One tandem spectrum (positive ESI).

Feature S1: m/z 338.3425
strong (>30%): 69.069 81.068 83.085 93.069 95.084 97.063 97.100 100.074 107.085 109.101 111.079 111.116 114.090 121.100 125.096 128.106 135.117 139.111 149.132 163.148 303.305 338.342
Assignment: Tentatively the lipid FA 22:1 amide (C22H43NO, [M+H]+). RT 556 s.
Peak formulas, by exact mass: 69.069: C5H9+; 81.068: C6H9+; 83.085: C6H11+; 93.069: C7H9+; 95.084: C7H11+; 97.100: C7H13+; 100.074: C5H10NO+; 107.085: C8H11+; 109.101: C8H13+; 111.079: C7H11O+; 111.116: C8H15+; 114.090: C6H12NO+; 121.100: C9H13+; 125.096: C8H13O+; 128.106: C7H14NO+; 135.117: C10H15+; 139.111: C9H15O+ (C13H29N lost); 149.132: C11H17+ (C11H27NO lost); 163.148: C12H19+ (C10H25NO lost); 303.305: C22H39+ (H2O + NH3 lost); 338.342: C22H44NO+ precursor

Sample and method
Sample origin: Malus domestica
MS platform: maXis
Study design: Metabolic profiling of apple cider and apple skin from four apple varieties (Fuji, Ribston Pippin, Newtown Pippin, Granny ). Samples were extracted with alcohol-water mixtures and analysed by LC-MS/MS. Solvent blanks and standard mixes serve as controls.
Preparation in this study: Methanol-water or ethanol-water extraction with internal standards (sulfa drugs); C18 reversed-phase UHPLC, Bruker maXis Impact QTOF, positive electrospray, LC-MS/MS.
Material: apple cider
Method: maXis Impact HD, C18, positive
Extract: ethanol-water (9:1)
Strain: Newtown Pippin
